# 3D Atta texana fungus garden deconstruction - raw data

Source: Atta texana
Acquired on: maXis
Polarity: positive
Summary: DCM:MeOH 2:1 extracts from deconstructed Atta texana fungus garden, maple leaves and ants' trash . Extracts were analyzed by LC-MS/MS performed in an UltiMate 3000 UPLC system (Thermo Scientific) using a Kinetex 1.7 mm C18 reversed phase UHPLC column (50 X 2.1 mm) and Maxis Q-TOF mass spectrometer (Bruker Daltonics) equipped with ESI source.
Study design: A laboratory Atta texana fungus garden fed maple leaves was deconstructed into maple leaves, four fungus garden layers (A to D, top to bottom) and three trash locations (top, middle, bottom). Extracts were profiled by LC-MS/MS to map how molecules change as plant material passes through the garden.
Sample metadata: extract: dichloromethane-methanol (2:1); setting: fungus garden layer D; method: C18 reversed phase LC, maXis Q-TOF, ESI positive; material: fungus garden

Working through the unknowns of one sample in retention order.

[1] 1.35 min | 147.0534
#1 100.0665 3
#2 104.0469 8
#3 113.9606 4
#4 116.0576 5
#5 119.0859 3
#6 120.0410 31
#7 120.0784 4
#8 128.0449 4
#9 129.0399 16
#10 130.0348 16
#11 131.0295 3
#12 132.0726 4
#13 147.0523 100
Ion formula probably C6H8N2NaO+. A better scan would help confirm this.

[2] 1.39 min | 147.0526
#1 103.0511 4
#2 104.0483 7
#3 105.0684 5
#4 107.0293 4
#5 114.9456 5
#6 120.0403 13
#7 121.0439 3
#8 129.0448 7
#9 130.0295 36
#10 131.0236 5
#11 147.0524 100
Ion formula probably C6H8N2NaO+. A better scan would help confirm this.

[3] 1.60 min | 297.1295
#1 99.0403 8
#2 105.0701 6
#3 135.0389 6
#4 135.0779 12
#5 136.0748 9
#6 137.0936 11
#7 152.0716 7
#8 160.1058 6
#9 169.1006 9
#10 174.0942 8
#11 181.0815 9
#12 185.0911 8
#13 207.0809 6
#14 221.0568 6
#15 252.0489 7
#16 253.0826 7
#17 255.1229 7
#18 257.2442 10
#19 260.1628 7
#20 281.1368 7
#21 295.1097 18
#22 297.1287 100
Mass differences fit C6H10O5 to 135.0779. Low-mass fragments fit 169.1006 C13H13+, 105.0701 C8H9+.

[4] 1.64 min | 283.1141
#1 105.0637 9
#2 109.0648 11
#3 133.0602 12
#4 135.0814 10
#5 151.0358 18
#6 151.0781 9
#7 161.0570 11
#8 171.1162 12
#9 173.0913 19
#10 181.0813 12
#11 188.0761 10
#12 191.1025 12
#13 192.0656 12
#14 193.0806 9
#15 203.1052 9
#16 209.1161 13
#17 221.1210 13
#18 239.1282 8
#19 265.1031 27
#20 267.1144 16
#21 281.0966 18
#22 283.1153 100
Ion formula probably C12H20NaO6+. A better scan would help confirm this.

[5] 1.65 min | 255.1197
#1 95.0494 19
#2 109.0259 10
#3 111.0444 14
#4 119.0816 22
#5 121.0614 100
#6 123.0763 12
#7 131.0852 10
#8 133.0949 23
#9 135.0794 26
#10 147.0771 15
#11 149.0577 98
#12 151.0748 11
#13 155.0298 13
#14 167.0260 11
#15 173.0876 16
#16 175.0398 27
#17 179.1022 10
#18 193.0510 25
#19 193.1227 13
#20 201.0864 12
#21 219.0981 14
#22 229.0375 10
Mass differences fit 2 H2O to 219.0981. Low-mass fragments fit 131.0852 C10H11+, 119.0816 C4H11N2O2+. Tentative formulas, best first: C9H15N6O3+ (62% of fragment height).

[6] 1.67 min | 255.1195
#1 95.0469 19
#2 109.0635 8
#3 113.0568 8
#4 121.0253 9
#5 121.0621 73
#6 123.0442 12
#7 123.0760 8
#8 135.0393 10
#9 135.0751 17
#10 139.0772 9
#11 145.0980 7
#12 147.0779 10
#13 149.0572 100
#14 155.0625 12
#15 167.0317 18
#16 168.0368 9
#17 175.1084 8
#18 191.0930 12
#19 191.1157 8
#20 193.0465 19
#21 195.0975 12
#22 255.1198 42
Mass differences fit C2H4O2 to 195.0975.

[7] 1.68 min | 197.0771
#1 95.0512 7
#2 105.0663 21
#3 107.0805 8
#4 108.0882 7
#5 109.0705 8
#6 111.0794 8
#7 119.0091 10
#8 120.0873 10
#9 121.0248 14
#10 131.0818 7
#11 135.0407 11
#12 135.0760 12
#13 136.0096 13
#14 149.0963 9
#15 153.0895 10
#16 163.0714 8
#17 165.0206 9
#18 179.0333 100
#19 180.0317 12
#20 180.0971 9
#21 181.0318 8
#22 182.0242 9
Not annotated.

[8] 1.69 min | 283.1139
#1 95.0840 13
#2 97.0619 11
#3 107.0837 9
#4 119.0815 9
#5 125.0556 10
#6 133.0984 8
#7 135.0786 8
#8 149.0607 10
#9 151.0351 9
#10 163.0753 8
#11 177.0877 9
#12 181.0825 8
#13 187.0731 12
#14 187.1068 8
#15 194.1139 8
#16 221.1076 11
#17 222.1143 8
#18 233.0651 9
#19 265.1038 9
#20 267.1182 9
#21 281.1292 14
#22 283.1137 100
Ion formula probably C12H20NaO6+. A better scan would help confirm this.

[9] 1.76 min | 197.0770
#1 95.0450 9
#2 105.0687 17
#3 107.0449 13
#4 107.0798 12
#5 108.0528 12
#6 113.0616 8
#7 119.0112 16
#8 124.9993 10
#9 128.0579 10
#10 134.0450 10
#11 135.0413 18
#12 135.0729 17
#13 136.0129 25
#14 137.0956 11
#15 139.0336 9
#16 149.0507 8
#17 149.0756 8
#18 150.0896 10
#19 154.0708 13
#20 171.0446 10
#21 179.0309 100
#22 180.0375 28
Mass differences fit HNCO to 154.0708.

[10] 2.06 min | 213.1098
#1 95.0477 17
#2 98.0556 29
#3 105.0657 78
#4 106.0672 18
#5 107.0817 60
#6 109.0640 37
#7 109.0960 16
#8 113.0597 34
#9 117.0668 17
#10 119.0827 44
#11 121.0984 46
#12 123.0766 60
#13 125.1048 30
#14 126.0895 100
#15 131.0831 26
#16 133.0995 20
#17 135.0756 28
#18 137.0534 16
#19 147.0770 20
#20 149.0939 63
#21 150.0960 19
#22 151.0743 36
Mass differences fit CH2O2 + H2O to 149.0939. Low-mass fragments fit 107.0817 C3H11N2O2+, 105.0657 C3H9N2O2+.

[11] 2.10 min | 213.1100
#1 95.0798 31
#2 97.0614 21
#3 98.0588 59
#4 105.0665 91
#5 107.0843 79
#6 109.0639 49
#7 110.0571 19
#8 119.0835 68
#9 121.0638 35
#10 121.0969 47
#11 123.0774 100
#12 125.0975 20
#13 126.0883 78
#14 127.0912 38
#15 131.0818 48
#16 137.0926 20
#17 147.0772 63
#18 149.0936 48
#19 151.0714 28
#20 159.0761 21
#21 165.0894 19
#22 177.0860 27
Mass differences fit CH2O2 + H2O to 149.0936. Low-mass fragments fit 159.0761 C6H11N2O3+.

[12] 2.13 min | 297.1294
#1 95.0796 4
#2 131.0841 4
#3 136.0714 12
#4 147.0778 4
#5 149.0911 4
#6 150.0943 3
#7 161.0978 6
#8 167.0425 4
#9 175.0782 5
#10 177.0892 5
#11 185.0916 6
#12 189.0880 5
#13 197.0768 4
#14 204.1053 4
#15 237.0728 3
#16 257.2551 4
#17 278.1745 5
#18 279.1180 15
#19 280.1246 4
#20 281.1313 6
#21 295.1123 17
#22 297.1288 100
Mass differences fit H2O to 279.1180. Low-mass fragments fit 149.0911 C5H13N2O3+.

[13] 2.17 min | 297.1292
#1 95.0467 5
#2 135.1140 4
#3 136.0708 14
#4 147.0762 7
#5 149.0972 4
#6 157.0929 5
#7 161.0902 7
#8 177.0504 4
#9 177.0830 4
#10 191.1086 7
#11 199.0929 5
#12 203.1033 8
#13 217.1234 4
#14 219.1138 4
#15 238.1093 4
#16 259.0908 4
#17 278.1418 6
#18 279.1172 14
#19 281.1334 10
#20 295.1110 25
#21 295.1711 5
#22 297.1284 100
Low-mass fragments fit 147.0762 C5H11N2O3+.

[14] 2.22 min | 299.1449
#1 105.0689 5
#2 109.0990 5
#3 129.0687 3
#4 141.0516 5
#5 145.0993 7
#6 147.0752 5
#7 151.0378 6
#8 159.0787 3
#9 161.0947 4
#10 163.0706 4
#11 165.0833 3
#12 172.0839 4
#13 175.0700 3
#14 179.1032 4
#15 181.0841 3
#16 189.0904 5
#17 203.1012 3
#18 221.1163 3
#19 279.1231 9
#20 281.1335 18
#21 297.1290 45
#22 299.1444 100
Ion formula probably C13H24NaO6+. A better scan would help confirm this.

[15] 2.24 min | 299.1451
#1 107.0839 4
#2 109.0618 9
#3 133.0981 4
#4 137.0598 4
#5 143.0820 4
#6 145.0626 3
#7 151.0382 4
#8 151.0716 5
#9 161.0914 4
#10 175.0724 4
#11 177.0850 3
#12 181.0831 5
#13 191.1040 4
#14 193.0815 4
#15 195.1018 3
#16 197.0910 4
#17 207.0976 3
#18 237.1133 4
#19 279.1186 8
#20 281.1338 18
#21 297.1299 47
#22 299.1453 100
Ion formula probably C13H24NaO6+. A better scan would help confirm this.
